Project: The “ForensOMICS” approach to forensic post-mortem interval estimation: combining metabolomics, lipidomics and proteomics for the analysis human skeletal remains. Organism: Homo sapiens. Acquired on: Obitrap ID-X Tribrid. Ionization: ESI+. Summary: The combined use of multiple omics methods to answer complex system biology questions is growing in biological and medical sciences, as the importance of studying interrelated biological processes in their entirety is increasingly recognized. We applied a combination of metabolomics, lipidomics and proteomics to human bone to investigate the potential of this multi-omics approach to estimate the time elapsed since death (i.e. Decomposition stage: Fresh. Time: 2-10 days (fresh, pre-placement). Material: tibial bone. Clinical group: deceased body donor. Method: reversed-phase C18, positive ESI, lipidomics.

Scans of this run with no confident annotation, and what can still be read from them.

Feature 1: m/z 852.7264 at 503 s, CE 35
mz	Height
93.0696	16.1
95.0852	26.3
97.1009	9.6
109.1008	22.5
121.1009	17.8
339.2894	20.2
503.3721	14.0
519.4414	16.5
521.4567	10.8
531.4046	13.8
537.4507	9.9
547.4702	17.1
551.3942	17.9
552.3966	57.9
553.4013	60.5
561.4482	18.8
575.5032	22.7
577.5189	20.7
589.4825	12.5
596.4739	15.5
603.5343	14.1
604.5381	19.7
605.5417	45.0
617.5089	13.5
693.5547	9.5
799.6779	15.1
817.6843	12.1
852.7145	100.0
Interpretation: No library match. No confident formula. Fragments with one fitting formula: 121.1009 C9H13+, 109.1008 C8H13+, 97.1009 C7H13+, 95.0852 C7H11+, 93.0696 C7H9+. The spectrum may be mixed.

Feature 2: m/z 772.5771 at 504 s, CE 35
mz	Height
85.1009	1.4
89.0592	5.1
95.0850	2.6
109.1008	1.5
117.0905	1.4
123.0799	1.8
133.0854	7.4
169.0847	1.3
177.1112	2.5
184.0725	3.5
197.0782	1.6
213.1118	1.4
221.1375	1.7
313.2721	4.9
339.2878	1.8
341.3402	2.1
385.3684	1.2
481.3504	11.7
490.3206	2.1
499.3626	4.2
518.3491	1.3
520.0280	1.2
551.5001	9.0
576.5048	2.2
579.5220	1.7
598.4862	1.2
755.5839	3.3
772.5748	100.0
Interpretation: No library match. No confident formula. Fragments with one fitting formula: 133.0854 C6H13O3+, 123.0799 C8H11O+, 117.0905 C6H13O2+, 109.1008 C8H13+, 95.0850 C7H11+, 89.0592 C4H9O2+, 85.1009 C6H13+. Often a marker: 133.0854 (polyethylene glycol unit), 89.0592 (polyethylene glycol unit); isomers are possible.

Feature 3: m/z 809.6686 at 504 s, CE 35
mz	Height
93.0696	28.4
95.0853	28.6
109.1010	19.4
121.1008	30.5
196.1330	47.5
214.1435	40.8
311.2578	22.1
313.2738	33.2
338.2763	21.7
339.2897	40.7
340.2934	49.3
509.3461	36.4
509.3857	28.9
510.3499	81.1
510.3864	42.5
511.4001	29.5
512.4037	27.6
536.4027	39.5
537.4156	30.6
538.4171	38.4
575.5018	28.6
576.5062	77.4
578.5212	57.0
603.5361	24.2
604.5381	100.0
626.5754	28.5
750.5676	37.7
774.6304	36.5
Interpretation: Ion formula probably C48H90NO8+. The selected precursor is its M+1 isotope peak.

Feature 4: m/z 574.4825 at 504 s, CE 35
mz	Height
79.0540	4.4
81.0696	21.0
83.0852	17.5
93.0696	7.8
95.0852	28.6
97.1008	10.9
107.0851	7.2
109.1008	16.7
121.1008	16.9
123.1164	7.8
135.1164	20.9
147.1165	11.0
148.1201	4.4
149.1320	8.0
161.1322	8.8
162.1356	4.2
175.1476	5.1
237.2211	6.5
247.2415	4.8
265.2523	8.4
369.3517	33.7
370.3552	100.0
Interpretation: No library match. No confident formula. Fragments with one fitting formula: 161.1322 C12H17+, 149.1320 C11H17+, 147.1165 C11H15+, 135.1164 C10H15+, 123.1164 C9H15+, 121.1008 C9H13+, 109.1008 C8H13+, 107.0851 C8H11+, 97.1008 C7H13+, 95.0852 C7H11+, 93.0696 C7H9+, 83.0852 C6H11+, 81.0696 C6H9+.

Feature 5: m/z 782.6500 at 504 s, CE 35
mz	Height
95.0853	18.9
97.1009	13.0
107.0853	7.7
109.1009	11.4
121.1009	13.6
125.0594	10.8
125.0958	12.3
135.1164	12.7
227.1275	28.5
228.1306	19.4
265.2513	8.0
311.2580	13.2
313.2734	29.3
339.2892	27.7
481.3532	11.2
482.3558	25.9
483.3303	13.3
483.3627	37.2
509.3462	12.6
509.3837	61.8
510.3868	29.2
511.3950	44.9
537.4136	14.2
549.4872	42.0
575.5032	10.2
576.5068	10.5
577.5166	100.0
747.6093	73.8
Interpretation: Ion formula probably C46H88NO8+.
Peak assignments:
95.0853 C7H11+
97.1009 C7H13+
107.0853 C8H11+
109.1009 C8H13+
121.1009 C9H13+
125.0594 C7H9O2+
125.0958 C8H13O+
135.1164 C10H15+
227.1275 C12H19O4+
265.2513 C18H33O+
311.2580 C19H35O3+
313.2734 C19H37O3+
339.2892 C21H39O3+
481.3532 C28H49O6+
483.3303 C27H47O7+
509.3837 C30H53O6+
537.4136 C32H57O6+
549.4872 C35H65O4+
575.5032 C37H67O4+
577.5166 C37H69O4+
747.6093 C46H83O7+ (H2O + NH3 lost)

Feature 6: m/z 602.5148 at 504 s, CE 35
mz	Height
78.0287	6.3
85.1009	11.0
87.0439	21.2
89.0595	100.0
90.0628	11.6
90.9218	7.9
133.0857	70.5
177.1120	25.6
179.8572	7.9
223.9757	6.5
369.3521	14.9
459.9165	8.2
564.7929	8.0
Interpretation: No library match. No confident formula. Fragments with one fitting formula: 133.0857 C6H13O3+, 89.0595 C4H9O2+, 87.0439 C4H7O2+, 85.1009 C6H13+. Often a marker: 133.0857 (polyethylene glycol unit), 89.0595 (polyethylene glycol unit); isomers are possible. The spectrum may be mixed.

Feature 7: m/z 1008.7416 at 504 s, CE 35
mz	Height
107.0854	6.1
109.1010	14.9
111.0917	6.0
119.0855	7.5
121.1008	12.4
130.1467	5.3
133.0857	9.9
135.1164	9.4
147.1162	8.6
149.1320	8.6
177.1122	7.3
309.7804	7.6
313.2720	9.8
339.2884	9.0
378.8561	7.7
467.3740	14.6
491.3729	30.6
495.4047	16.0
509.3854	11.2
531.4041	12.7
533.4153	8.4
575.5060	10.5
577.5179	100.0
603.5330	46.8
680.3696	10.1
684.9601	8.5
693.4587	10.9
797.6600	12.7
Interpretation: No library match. No confident formula. Fragments with one fitting formula: 149.1320 C11H17+, 147.1162 C11H15+, 135.1164 C10H15+, 133.0857 C6H13O3+, 121.1008 C9H13+, 119.0855 C9H11+, 111.0917 C6H11N2+, 109.1010 C8H13+, 107.0854 C8H11+.

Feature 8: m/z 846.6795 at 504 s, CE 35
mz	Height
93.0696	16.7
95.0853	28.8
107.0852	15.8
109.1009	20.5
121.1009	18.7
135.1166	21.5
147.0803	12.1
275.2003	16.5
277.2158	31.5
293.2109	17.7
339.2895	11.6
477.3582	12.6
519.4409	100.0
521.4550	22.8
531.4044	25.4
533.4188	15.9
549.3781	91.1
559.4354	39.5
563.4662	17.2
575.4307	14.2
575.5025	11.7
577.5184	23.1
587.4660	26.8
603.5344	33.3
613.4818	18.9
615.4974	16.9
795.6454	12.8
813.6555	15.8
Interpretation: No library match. No confident formula. Fragments with one fitting formula: 135.1166 C10H15+, 121.1009 C9H13+, 109.1009 C8H13+, 107.0852 C8H11+, 95.0853 C7H11+, 93.0696 C7H9+.

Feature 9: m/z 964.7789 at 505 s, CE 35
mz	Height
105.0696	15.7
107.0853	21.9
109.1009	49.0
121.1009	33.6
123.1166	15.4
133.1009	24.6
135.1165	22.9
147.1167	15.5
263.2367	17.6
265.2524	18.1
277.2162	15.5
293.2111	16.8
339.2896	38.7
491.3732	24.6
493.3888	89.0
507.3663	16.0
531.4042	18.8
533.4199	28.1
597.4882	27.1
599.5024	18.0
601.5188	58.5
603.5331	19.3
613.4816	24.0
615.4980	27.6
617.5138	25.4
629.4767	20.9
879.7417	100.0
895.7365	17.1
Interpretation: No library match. No confident formula. Fragments with one fitting formula: 147.1167 C11H15+, 135.1165 C10H15+, 133.1009 C10H13+, 123.1166 C9H15+, 121.1009 C9H13+, 109.1009 C8H13+, 107.0853 C8H11+, 105.0696 C8H9+.

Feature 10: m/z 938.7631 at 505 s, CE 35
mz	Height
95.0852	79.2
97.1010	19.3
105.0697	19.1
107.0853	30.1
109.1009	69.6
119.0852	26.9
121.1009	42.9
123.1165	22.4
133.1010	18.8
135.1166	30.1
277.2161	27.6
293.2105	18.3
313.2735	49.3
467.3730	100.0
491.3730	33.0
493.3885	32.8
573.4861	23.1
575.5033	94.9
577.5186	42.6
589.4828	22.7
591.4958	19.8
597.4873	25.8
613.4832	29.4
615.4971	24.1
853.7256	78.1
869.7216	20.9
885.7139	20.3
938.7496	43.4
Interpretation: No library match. No confident formula. Fragments with one fitting formula: 135.1166 C10H15+, 133.1010 C10H13+, 123.1165 C9H15+, 121.1009 C9H13+, 119.0852 C9H11+, 109.1009 C8H13+, 107.0853 C8H11+, 105.0697 C8H9+, 97.1010 C7H13+, 95.0852 C7H11+.

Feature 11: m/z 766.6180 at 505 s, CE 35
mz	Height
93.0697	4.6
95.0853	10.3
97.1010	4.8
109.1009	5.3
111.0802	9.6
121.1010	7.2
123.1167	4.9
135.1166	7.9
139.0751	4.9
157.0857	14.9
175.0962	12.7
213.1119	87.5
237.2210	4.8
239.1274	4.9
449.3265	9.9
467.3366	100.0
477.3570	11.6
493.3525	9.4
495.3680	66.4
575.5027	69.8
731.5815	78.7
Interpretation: Likely formula C45H80O8 ([M+NH4]+, ion C45H84NO8+). Class: Glycerolipids.
Peak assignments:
93.0697 C7H9+
95.0853 C7H11+
97.1010 C7H13+
109.1009 C8H13+
111.0802 C7H11O+
121.1010 C9H13+
123.1167 C9H15+
135.1166 C10H15+
139.0751 C8H11O2+
157.0857 C8H13O3+
175.0962 C8H15O4+
213.1119 C11H17O4+
237.2210 C16H29O+
239.1274 C13H19O4+
449.3265 C27H45O5+
467.3366 C27H47O6+
477.3570 C29H49O5+
493.3525 C29H49O6+
495.3680 C29H51O6+
575.5027 C37H67O4+
731.5815 C45H79O7+ (H2O + NH3 lost)

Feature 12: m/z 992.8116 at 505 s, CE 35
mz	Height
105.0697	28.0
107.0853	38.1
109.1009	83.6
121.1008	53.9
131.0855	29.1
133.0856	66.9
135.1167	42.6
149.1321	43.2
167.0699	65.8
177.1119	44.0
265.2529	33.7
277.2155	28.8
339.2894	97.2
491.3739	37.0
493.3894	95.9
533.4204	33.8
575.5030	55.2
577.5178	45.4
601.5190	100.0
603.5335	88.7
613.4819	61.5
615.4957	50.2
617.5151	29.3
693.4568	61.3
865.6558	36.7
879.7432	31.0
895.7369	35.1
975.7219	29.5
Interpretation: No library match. No confident formula. Fragments with one fitting formula: 149.1321 C11H17+, 135.1167 C10H15+, 133.0856 C6H13O3+, 131.0855 C10H11+, 121.1008 C9H13+, 109.1009 C8H13+, 107.0853 C8H11+, 105.0697 C8H9+. Often a marker: 133.0856 (polyethylene glycol unit); isomers are possible.

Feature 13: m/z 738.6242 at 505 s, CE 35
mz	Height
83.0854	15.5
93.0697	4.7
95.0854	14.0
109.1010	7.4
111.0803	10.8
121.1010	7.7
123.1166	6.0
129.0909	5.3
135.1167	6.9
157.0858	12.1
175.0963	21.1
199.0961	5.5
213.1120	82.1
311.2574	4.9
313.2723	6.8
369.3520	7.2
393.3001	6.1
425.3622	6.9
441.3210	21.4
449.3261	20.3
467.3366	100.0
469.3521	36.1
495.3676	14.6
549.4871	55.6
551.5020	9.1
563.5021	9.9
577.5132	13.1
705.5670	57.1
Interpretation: Ion formula probably C44H84NO7+. Another ion of the same compound would help confirm this.
Peak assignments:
83.0854 C6H11+
93.0697 C7H9+
95.0854 C7H11+
109.1010 C8H13+
111.0803 C7H11O+
121.1010 C9H13+
123.1166 C9H15+
129.0909 C7H13O2+
135.1167 C10H15+
157.0858 C8H13O3+
175.0963 C8H15O4+
199.0961 C10H15O4+
213.1120 C11H17O4+
311.2574 C19H35O3+
313.2723 C19H37O3+
369.3520 C27H45+
393.3001 C24H41O4+
425.3622 C26H49O4+
441.3210 C25H45O6+
467.3366 C27H47O6+
469.3521 C27H49O6+
495.3676 C29H51O6+
549.4871 C35H65O4+
551.5020 C35H67O4+
563.5021 C36H67O4+

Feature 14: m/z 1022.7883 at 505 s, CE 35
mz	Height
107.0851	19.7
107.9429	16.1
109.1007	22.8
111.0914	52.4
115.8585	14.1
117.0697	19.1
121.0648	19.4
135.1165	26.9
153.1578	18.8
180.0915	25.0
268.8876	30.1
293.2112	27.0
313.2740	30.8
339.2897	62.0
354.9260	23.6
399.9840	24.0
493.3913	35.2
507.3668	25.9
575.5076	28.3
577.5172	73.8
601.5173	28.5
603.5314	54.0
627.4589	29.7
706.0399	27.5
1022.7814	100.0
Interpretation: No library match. No confident formula. Fragments with one fitting formula: 135.1165 C10H15+, 121.0648 C8H9O+, 117.0697 C9H9+, 111.0914 C6H11N2+, 109.1007 C8H13+, 107.0851 C8H11+.

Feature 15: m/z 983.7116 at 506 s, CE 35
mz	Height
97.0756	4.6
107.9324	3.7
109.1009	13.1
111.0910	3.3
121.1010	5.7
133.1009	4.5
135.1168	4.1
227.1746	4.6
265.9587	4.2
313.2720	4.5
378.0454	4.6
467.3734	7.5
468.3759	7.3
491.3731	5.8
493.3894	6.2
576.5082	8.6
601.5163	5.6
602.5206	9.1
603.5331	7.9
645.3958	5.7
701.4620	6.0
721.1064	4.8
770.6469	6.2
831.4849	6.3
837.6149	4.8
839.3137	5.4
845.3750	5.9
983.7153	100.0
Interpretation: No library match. No confident formula. Fragments with one fitting formula: 135.1168 C10H15+, 133.1009 C10H13+, 121.1010 C9H13+, 111.0910 C6H11N2+, 109.1009 C8H13+, 97.0756 C5H9N2+.

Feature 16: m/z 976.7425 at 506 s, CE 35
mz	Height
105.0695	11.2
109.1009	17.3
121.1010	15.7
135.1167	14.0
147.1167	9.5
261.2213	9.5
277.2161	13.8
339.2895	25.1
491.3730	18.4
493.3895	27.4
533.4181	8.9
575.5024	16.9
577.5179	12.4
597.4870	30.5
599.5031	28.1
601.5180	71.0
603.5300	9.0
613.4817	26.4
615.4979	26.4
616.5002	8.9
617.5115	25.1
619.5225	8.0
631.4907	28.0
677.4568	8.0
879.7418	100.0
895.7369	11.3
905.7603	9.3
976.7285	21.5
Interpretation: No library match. No confident formula. Fragments with one fitting formula: 147.1167 C11H15+, 135.1167 C10H15+, 121.1010 C9H13+, 109.1009 C8H13+, 105.0695 C8H9+. The spectrum may be mixed.

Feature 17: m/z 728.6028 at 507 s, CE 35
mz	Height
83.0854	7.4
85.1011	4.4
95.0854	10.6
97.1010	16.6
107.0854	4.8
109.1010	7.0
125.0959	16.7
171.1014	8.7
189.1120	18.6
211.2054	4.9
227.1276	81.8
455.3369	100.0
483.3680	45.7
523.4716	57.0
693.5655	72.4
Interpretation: Ion formula probably C42H82NO8+.
Peak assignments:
83.0854 C6H11+
85.1011 C6H13+
95.0854 C7H11+
97.1010 C7H13+
107.0854 C8H11+
109.1010 C8H13+
125.0959 C8H13O+
171.1014 C9H15O3+
189.1120 C9H17O4+
211.2054 C14H27O+
227.1276 C12H19O4+
455.3369 C26H47O6+
483.3680 C28H51O6+
523.4716 C33H63O4+
693.5655 C42H77O7+ (H2O + NH3 lost)

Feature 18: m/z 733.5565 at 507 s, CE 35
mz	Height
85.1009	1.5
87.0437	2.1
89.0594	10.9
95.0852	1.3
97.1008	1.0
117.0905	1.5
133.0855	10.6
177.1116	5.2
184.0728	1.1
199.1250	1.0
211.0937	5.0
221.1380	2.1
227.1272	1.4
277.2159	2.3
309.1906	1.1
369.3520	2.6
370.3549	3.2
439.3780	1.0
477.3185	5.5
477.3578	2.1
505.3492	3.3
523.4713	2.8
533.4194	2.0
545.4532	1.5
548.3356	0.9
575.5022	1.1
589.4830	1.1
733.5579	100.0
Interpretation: Ion formula probably C42H78NaO8+. The spectrum may be mixed.
Peak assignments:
85.1009 C6H13+
87.0437 C4H7O2+
95.0852 C7H11+
97.1008 C7H13+
117.0905 C6H13O2+
211.0937 C9H16NaO4+
227.1272 C12H19O4+
277.2159 C18H29O2+
309.1906 C14H29O7+
369.3520 C27H45+
439.3780 C27H51O4+
477.3185 C26H46NaO6+
477.3578 C29H49O5+
505.3492 C28H50NaO6+
523.4713 C33H63O4+
533.4194 C33H57O5+
575.5022 C37H67O4+
589.4830 C37H65O5+
733.5579 precursor

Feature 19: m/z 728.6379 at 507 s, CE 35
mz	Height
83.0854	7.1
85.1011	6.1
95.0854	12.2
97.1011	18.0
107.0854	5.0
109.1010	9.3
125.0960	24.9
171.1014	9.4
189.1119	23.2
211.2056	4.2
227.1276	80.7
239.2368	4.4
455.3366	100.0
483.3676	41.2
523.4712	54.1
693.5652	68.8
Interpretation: Ion formula probably C43H86NO7+. The spectrum may be mixed.
Peak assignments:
83.0854 C6H11+
85.1011 C6H13+
95.0854 C7H11+
97.1011 C7H13+
107.0854 C8H11+
109.1010 C8H13+
125.0960 C8H13O+
171.1014 C9H15O3+
189.1119 C9H17O4+
211.2056 C14H27O+
227.1276 C12H19O4+
239.2368 C16H31O+
523.4712 C33H63O4+
